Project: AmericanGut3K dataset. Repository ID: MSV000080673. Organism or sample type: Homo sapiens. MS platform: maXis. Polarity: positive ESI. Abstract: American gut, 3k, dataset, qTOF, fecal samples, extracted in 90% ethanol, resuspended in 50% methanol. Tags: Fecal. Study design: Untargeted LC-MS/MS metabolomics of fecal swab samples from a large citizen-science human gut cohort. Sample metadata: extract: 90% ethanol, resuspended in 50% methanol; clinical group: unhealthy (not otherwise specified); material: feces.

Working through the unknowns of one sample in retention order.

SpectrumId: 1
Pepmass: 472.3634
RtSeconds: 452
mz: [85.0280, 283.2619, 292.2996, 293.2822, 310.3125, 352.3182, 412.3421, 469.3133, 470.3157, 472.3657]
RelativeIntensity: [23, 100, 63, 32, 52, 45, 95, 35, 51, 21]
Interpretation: Best ion formula, uncertain: C26H50NO6+.

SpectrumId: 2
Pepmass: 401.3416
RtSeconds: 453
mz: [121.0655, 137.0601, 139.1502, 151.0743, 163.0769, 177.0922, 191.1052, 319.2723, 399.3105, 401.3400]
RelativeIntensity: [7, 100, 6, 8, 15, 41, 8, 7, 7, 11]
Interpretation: Ion formula C27H45O2+; adduct and structure open. This scan alone may not settle the call. Estimated probability 0.94.
Assigned peaks: 121.0655 = C8H9O+; 137.0601 = C8H9O2+; 151.0743 = C9H11O2+; 401.3400 = C27H45O2+ precursor
Possible structures for C27H44O2 [M+H]+ (probability): 2,8-dimethyl-2-(4,8,12-trimethyltridecyl)chromen-6-ol, Cc1cc(O)cc2c1OC(C)(CCCC(C)CCCC(C)CCCC(C)C)C=C2: 16%; CC(=CCCC(C)CCCC1(C)CCc2cc(O)cc(C)c2O1)CCCC(C)C: 9%; CC(=CCCC1(C)CCc2cc(O)cc(C)c2O1)CCCC(C)CCCC(C)C: 6%; CC(C)=CCCC(C)CCCC(C)CCCC1(C)CCc2cc(O)cc(C)c2O1: 4%; not listed: 65%

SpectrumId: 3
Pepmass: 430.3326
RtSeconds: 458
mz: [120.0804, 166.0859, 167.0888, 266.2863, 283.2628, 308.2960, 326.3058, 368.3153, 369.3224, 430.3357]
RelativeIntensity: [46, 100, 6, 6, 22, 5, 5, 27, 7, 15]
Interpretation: Tentatively the lipid FA 18:1 amide of phenylalanine (C27H43NO3, [M+H]+). Estimated probability 0.63.
Assigned peaks: 120.0804 = C8H10N+; 166.0859 = C9H12NO2+; 283.2628 = C18H35O2+ loss of C9H9NO; 326.3058 = C20H40NO2+ loss of C7H4O; 430.3357 = C27H44NO3+ precursor

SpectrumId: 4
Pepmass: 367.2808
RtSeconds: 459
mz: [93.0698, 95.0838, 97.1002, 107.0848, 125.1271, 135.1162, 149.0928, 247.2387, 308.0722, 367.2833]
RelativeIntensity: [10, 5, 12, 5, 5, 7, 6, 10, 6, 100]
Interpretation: Best ion formula, uncertain: C20H40NaO4+. This scan alone may not settle the call.

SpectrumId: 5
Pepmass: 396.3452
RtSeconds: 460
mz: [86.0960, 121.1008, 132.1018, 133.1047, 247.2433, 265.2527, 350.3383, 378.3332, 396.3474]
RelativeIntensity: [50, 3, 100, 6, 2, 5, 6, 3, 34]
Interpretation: C24H46NO3+; most likely C24H45NO3 as [M+H]+. No structure assigned. Likely class: Carboxylic acids and derivatives. Estimated probability 0.99.
Assigned peaks: 86.0960 = C5H12N+; 132.1018 = C6H14NO2+; 265.2527 = C18H33O+ loss of C6H13NO2; 396.3474 = C24H46NO3+ precursor

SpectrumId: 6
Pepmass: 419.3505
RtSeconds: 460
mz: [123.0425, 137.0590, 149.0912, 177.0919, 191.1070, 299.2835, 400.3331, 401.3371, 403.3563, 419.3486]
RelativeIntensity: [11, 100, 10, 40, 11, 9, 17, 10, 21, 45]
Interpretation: C27H47O3+; most likely C27H46O3 as [M+H]+. No structure assigned. This scan alone may not settle the call. Estimated probability 0.74.
Assigned peaks: 137.0590 = C8H9O2+; 177.0919 = C11H13O2+; 191.1070 = C12H15O2+; 400.3331 = C27H44O2+•; 419.3486 = C27H47O3+ precursor
Possible structures for C27H46O3 [M+H]+ (probability): Cc1cc(O)cc2c1OC(C)(CCCC(C)CCCC(C)CCCC(C)CO)CC2: 14%; not listed: 86%

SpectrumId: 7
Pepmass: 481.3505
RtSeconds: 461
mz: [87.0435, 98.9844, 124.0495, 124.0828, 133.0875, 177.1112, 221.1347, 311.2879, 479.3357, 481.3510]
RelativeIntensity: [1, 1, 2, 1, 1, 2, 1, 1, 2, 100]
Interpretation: Ion formula C26H50NaO6+; adduct and structure open. This ion alone may not settle the call.

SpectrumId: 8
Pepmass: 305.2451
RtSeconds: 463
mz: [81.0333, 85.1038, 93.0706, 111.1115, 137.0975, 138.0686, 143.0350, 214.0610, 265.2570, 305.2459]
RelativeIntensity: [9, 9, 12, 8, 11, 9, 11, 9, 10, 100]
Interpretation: Ion formula C18H34NaO2+; adduct and structure open. This ion alone may not settle the call.

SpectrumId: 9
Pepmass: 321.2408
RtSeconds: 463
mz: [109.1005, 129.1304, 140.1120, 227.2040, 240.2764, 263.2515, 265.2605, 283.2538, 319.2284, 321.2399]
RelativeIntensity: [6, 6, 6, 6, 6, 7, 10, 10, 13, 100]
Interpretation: Best ion formula, uncertain: C18H34NaO3+. This ion alone may not settle the call.

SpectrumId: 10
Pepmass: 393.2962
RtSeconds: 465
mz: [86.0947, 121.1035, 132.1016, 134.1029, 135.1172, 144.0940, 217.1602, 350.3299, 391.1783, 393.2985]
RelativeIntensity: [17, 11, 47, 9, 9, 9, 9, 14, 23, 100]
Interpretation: Low-mass fragments fit 135.1172 C10H15+, 132.1016 C6H14NO2+. No formula scored well. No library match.

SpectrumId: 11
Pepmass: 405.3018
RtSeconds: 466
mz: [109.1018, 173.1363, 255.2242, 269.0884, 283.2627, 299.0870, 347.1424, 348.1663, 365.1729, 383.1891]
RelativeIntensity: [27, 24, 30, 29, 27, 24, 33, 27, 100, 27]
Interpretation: No formula scored well. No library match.

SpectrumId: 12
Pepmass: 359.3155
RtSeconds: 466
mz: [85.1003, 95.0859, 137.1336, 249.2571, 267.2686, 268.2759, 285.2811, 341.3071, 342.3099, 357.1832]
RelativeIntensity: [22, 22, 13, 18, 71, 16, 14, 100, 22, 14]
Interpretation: Ion formula C21H43O4+; adduct and structure open. This scan alone may not settle the call.

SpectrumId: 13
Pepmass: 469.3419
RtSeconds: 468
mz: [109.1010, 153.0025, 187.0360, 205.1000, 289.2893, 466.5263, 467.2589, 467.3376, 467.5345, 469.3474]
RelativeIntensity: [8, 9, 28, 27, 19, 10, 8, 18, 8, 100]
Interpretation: Low-mass fragments fit 109.1010 C8H13+. No formula scored well. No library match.

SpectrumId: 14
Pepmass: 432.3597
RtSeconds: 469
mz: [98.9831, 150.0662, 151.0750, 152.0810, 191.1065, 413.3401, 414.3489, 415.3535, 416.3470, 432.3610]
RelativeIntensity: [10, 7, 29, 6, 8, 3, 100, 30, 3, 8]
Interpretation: Best ion formula, uncertain: C26H46N3O2+. This scan alone may not settle the call. Estimated probability 0.70.
Assigned peaks: 150.0662 = C7H8N3O+; 151.0750 = C9H11O2+; 191.1065 = C12H15O2+; 414.3489 = C26H44N3O+ loss of H2O; 432.3610 = C26H46N3O2+ precursor

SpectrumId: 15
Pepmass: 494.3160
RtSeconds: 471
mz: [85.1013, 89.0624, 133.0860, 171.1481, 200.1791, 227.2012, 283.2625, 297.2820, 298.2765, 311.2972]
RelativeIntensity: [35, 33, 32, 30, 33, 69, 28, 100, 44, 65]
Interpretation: Low-mass fragments fit 133.0860 C6H13O3+, 85.1013 C6H13+. No formula scored well. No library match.

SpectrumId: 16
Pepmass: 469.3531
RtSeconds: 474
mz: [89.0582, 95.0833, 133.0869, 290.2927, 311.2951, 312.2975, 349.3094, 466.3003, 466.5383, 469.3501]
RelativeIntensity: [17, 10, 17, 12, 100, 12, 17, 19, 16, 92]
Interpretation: Best ion formula, uncertain: C27H49O6+. This ion alone may not settle the call. Estimated probability 0.58.
Assigned peaks: 311.2951 = C20H39O2+ loss of C7H10O4; 349.3094 = C23H41O2+ loss of C4H8O4; 469.3501 = C27H49O6+ precursor

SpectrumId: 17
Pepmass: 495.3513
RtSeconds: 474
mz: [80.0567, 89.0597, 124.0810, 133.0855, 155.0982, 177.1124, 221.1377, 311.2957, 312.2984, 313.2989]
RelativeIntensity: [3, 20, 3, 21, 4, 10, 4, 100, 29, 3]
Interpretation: Low-mass fragments fit 133.0855 C6H13O3+, 89.0597 C4H9O2+. No formula scored well. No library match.

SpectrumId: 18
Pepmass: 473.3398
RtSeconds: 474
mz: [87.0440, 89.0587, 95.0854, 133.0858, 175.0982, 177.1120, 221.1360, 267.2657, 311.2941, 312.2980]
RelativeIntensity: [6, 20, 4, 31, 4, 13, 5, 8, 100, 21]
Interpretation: Low-mass fragments fit 133.0858 C6H13O3+, 87.0440 C4H7O2+. No formula scored well. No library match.

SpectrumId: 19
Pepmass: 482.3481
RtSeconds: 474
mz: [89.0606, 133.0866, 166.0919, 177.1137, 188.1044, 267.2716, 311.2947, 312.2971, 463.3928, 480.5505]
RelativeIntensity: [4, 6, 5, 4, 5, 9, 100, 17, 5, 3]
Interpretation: Candidate ion formulas, none certain: C27H48NO6+ (29% of fragment height). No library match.

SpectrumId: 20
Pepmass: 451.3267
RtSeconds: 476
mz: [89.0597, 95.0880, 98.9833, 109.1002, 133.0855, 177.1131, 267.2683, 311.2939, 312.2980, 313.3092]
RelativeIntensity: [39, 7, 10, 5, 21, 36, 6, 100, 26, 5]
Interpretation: Low-mass fragments fit 133.0855 C6H13O3+, 89.0597 C4H9O2+. No formula scored well. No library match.

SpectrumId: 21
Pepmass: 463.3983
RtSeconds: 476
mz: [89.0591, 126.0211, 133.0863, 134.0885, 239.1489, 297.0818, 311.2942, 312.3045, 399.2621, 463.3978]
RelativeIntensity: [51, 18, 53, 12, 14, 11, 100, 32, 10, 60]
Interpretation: Best ion formula, uncertain: C26H55O6+. This scan alone may not settle the call.

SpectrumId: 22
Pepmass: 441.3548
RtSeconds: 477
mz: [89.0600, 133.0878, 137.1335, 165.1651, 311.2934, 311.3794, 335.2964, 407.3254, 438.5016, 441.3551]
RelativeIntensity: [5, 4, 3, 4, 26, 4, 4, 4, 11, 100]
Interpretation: Best ion formula, uncertain: C24H50NaO5+. This ion alone may not settle the call.

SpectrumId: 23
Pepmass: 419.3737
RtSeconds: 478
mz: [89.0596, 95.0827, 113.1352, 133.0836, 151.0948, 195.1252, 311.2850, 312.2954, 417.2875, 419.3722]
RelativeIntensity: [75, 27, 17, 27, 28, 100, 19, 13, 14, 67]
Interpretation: Best ion formula, uncertain: C24H51O5+. Some main peaks are unassigned, so the spectrum may be mixed.

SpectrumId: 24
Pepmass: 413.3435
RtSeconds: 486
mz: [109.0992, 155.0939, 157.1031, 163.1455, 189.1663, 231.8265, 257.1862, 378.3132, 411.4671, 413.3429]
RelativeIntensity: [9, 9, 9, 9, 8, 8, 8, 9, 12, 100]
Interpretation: Best ion formula, uncertain: C28H45O2+. This scan alone may not settle the call.

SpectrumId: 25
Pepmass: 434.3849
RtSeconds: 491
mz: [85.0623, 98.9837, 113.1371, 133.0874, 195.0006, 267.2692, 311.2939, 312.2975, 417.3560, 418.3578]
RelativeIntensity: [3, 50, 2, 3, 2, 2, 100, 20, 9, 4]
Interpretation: Ion formula C24H52NO5+; adduct and structure open. Some main peaks are unassigned, so the spectrum may be mixed.

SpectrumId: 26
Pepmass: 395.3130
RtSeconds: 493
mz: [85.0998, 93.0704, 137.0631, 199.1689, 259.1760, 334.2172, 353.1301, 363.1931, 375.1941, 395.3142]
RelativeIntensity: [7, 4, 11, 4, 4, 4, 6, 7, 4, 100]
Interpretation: Best ion formula, uncertain: C22H44NaO4+. This ion alone may not settle the call.

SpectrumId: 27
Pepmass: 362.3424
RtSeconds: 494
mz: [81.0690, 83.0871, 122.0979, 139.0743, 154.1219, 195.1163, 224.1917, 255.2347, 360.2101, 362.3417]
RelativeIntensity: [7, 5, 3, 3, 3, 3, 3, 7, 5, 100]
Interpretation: Best ion formula, uncertain: C24H44NO+. This scan alone may not settle the call.

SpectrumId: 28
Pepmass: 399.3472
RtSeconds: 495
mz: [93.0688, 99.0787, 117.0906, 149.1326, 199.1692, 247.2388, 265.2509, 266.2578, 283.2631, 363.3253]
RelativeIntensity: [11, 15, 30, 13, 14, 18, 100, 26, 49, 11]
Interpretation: Best ion formula, uncertain: C24H47O4+. This scan alone may not settle the call.

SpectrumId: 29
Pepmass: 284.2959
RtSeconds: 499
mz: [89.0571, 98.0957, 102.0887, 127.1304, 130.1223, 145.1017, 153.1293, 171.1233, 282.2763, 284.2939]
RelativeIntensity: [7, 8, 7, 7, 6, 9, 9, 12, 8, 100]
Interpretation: Ion formula C18H38NO+; adduct and structure open. This scan alone may not settle the call.

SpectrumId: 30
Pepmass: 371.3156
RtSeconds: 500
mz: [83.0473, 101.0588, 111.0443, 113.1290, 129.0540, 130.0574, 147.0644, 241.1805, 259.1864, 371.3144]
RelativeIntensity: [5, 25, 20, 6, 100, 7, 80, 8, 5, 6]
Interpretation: [M+H]+ of C22H42O4, probably Di(2-ethylhexyl) adipate, CCCCC(CC)COC(=O)CCCCC(=O)OCC(CC)CCCC. Likely class: Fatty Acyls. Estimated probability 0.70.
Assigned peaks: 101.0588 = C5H9O2+; 111.0443 = C6H7O2+; 129.0540 = C6H9O3+; 147.0644 = C6H11O4+; 241.1805 = C14H25O3+ loss of C8H18O; 371.3144 = C22H43O4+ precursor
Possible structures for C22H42O4 [M+H]+ (probability): Di(2-ethylhexyl) adipate, CCCCC(CC)COC(=O)CCCCC(=O)OCC(CC)CCCC: 70%; bis(2,2,4-trimethylpentyl) hexanedioate, CC(C)CC(C)(C)COC(=O)CCCCC(=O)OCC(C)(C)CC(C)C: 5%; Dioctyl adipate, CCCCCCCCOC(=O)CCCCC(=O)OCCCCCCCC: 4%; not listed: 21%
